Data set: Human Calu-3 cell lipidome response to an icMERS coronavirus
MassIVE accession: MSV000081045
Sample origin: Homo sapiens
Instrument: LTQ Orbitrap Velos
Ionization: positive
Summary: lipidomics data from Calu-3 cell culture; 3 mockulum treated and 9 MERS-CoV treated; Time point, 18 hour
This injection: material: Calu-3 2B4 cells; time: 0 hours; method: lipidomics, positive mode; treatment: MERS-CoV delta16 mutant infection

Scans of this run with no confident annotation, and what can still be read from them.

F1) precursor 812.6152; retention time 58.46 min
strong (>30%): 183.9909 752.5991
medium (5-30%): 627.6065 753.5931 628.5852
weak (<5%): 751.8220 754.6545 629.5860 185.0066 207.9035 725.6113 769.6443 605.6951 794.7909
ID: Tentative composition C46H87NO8P+. A better scan would help confirm this.

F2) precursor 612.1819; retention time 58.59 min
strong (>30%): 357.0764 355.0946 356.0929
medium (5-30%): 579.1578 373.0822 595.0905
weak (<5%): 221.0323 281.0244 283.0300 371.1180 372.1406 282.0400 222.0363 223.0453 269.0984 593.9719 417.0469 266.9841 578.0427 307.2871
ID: Likely siloxane background ion. A better scan would help confirm this.

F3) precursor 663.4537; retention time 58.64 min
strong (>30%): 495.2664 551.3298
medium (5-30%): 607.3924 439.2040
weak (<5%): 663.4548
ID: Likely Tris(2,4-di-tert-butylphenyl)phosphate, CC(C)(C)c1ccc(OP(=O)(Oc2ccc(C(C)(C)C)cc2C(C)(C)C)Oc2ccc(C(C)(C)C)cc2C(C)(C)C)c(C(C)(C)C)c1 or a close isomer (C42H63O4P, [M+H]+). Class: Organic phosphoric acids and derivatives.
Fragment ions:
  663.4548 precursor
  607.3924 C38H56O4P+
  551.3298 C34H48O4P+
  495.2664 C30H40O4P+
  439.2040 C26H32O4P+
Chance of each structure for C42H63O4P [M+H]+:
  40% Tris(2,4-di-tert-butylphenyl)phosphate, CC(C)(C)c1ccc(OP(=O)(Oc2ccc(C(C)(C)C)cc2C(C)(C)C)Oc2ccc(C(C)(C)C)cc2C(C)(C)C)c(C(C)(C)C)c1
  4% tris(3,5-ditert-butylphenyl) phosphate, CC(C)(C)c1cc(OP(=O)(Oc2cc(C(C)(C)C)cc(C(C)(C)C)c2)Oc2cc(C(C)(C)C)cc(C(C)(C)C)c2)cc(C(C)(C)C)c1
  56% none of these

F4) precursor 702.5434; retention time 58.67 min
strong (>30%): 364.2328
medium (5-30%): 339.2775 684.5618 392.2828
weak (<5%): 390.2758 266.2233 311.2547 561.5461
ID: Tentative composition C39H77NO7P+. A better scan would help confirm this.

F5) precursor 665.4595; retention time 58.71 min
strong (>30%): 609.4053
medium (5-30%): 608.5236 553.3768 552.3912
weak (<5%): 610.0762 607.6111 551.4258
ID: Tentatively Tris(2,4-di-tert-butylphenyl)phosphate, CC(C)(C)c1ccc(OP(=O)(Oc2ccc(C(C)(C)C)cc2C(C)(C)C)Oc2ccc(C(C)(C)C)cc2C(C)(C)C)c(C(C)(C)C)c1 (C42H63O4P, [M+H]+). What was isolated is the M+2 isotope of that ion.

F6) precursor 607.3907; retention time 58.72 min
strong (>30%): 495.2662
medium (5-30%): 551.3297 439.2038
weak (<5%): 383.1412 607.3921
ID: Ion C38H56O4P+, likely [M+H]+ of C38H55O4P; structure open. Class: Organic phosphoric acids and derivatives.
Fragment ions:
  607.3921 precursor
  551.3297 C34H48O4P+
  495.2662 C30H40O4P+
  439.2038 C26H32O4P+
Chance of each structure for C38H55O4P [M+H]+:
  16% CC(C)(C)c1ccc(OP(=O)(Oc2ccc(C(C)(C)C)cc2C(C)(C)C)Oc2ccc(C(C)(C)C)cc2C(C)(C)C)cc1 (in silico)
  4% (2-tert-butylphenyl) bis(2,4-ditert-butylphenyl) phosphate, CC(C)(C)c1ccc(OP(=O)(Oc2ccccc2C(C)(C)C)Oc2ccc(C(C)(C)C)cc2C(C)(C)C)c(C(C)(C)C)c1
  80% none of these

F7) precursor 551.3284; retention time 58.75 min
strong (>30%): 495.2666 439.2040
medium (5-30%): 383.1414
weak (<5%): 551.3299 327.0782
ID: Ion C34H48O4P+, likely [M+H]+ of C34H47O4P; structure open.
Fragment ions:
  551.3299 precursor
  495.2666 C30H40O4P+
  439.2040 C26H32O4P+
  383.1414 C22H24O4P+
Chance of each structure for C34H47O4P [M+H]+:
  28% bis(2,4-ditert-butylphenyl) phenyl phosphate, CC(C)(C)c1ccc(OP(=O)(Oc2ccccc2)Oc2ccc(C(C)(C)C)cc2C(C)(C)C)c(C(C)(C)C)c1
  3% CC(C)(C)c1ccc(OP(=O)(Oc2ccc(C(C)(C)C)cc2)Oc2ccc(C(C)(C)C)cc2C(C)(C)C)cc1 (in silico)
  69% none of these

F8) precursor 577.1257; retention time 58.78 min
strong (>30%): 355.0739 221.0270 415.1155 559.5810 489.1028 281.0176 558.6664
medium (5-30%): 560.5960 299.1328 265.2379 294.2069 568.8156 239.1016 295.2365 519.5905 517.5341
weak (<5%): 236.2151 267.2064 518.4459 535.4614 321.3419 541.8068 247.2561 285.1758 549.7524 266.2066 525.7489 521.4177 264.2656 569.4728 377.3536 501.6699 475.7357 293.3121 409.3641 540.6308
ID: Likely siloxane background ion. A better scan would help confirm this.

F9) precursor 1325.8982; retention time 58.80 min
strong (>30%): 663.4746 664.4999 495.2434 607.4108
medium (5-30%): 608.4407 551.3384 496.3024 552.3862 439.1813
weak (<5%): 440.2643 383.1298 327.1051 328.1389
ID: Tentative composition C84H127O8P2+. Another ion of the same compound would help confirm this. Much of the strong signal is not assigned to this ion.

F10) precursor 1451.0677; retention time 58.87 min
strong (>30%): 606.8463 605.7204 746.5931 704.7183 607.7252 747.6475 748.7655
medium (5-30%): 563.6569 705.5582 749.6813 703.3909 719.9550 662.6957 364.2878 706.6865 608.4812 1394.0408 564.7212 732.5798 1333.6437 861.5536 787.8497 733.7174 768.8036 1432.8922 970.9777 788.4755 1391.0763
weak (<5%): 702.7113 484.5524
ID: Tentative composition C79H154NO17P2+. Much of the strong signal is not assigned to this ion.

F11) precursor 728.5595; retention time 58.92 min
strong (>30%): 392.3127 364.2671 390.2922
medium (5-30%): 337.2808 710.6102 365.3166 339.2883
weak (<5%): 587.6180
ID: Tentative composition C41H79NO7P+.

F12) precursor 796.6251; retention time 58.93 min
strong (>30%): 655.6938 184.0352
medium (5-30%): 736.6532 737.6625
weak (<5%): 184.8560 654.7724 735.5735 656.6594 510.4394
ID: Tentative composition C46H87NO7P+. A better scan would help confirm this. Much of the strong signal is not assigned to this ion.

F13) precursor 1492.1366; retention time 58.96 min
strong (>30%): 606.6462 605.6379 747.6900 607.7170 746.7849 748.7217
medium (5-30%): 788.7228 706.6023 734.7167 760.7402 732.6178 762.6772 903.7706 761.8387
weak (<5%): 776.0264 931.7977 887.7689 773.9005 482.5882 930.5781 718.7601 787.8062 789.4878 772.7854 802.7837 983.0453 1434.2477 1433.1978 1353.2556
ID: Tentative composition C82H161N2O16P2+. Another ion of the same compound would help confirm this. Much of the strong signal is not assigned to this ion.

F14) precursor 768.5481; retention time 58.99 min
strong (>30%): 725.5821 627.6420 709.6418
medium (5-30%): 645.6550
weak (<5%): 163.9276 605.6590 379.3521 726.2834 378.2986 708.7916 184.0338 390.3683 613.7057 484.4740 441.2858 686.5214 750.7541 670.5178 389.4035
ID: The ion is C41H80NNaO8P+. A better scan would help confirm this.

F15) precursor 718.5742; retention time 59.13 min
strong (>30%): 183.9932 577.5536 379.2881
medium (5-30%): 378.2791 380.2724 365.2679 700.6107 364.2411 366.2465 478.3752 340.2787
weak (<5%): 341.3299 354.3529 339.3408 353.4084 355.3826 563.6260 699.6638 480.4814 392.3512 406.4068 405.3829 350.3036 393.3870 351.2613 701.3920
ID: Tentative composition C40H81NO7P+.
Fragment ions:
  577.5536 C38H73O3+
  379.2881 C26H37NO+•
  378.2791 C26H36NO+
  365.2679 C22H37O4+
